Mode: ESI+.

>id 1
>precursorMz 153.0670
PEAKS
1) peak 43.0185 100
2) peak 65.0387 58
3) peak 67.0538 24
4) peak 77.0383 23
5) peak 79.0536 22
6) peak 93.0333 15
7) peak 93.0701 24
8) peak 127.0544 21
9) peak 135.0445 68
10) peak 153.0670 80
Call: Ion formula probably C7H9N2O2+. Confidence 0.66.
Assigned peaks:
  43.0185 C2H3O+ (loss of C5H6N2O)
  65.0387 C5H5+ (loss of C2H4N2O2)
  67.0538 C5H7+ (loss of C2H2N2O2)
  77.0383 C6H5+ (loss of CH4N2O2)
  79.0536 C6H7+ (loss of CH2N2O2)
  93.0333 C6H5O+ (loss of CH4N2O)
  153.0670 precursor

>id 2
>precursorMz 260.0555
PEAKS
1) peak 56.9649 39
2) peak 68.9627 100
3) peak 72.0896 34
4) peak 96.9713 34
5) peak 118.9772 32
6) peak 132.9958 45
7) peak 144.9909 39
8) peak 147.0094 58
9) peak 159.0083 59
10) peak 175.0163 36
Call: Not annotated.

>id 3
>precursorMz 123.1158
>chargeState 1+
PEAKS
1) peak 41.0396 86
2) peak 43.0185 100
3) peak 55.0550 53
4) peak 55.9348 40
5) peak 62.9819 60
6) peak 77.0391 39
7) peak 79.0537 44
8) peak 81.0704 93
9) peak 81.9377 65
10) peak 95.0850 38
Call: Ion formula probably C9H15+.

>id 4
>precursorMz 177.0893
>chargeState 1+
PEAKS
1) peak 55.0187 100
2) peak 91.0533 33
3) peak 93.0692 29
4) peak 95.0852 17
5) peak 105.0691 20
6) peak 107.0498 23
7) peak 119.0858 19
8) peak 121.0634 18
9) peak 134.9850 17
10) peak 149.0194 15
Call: By mass alone: 107.0498 C7H7O+, 95.0852 C7H11+, 55.0187 C3H3O+.

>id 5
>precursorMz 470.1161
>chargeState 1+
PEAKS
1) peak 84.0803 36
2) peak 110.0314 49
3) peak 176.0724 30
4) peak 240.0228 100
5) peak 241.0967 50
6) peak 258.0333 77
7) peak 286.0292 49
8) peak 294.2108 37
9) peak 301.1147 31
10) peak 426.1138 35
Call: By mass alone: 84.0803 C5H10N+. Often a marker: 84.0803 (lysine or pipecolate immonium); isomers are possible.

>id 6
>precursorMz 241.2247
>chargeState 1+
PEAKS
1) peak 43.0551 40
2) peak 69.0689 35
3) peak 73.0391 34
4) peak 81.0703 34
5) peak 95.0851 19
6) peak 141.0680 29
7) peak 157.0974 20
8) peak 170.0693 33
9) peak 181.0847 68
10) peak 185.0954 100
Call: By mass alone: 69.0689 C5H9+.

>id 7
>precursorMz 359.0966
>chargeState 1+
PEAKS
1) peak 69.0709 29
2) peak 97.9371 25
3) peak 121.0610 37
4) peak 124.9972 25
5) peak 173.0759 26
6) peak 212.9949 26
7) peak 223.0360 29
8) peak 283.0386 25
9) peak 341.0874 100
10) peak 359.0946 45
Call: By mass alone: 69.0709 C5H9+.

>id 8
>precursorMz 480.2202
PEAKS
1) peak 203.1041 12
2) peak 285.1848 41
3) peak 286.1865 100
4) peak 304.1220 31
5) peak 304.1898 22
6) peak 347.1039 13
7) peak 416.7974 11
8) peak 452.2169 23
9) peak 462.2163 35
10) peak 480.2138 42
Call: Precursor loses C6H8O6 to 304.1898.

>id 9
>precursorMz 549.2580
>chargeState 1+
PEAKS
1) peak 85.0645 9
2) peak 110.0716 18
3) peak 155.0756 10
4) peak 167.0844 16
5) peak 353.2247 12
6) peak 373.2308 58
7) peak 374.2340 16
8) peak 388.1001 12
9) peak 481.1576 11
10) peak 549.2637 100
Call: Unknown.

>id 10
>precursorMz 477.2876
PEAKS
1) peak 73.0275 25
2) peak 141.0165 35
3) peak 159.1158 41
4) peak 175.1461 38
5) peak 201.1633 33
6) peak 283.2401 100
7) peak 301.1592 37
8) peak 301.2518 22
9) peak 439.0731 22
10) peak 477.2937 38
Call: By mass alone: 73.0275 C3H5O2+.

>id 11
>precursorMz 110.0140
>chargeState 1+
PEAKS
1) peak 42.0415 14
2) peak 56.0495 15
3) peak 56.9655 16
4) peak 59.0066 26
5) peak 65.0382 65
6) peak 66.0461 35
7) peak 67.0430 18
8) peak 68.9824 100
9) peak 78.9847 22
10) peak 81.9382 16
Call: Unassigned.

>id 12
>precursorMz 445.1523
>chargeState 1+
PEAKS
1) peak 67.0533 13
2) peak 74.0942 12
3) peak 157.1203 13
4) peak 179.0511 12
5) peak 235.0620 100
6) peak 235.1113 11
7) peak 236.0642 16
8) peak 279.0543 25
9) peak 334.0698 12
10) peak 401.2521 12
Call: No confident match or formula.

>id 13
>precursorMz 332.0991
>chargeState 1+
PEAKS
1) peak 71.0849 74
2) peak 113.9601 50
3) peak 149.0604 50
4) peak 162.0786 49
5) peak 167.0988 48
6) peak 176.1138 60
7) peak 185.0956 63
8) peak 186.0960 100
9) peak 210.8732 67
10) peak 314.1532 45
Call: By mass alone: 71.0849 C5H11+.

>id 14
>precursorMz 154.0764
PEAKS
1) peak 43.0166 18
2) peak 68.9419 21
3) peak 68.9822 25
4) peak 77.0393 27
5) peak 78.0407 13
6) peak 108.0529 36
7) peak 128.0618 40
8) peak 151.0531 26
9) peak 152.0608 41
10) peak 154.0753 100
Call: By mass alone: 77.0393 C6H5+.

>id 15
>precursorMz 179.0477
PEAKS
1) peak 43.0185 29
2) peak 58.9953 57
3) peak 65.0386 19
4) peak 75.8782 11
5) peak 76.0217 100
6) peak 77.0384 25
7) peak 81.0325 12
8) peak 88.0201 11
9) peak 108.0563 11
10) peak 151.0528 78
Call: [M+H]+ of C5H10N2O3S; a weak lead is Cys-gly, NC(CS)C(=O)NCC(=O)O or something close to it. Confidence 0.62.
Assigned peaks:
  43.0185 C2H3O+ (loss of C3H8N2O2S)
  58.9953 C2H3S+ (loss of C3H8N2O3)
  65.0386 C5H5+ (loss of H6N2O3S)
  76.0217 C2H6NS+ (loss of C3H5NO3)
  81.0325 C5H5O+ (loss of H6N2O2S)
  151.0528 C4H11N2O2S+ (loss of CO)
Possible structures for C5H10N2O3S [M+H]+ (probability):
  Cys-gly, NC(CS)C(=O)NCC(=O)O (62%)
  none of these (38%)

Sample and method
Species: Homo sapiens
Instrument: 6545 Q-TOF LC/MS
Study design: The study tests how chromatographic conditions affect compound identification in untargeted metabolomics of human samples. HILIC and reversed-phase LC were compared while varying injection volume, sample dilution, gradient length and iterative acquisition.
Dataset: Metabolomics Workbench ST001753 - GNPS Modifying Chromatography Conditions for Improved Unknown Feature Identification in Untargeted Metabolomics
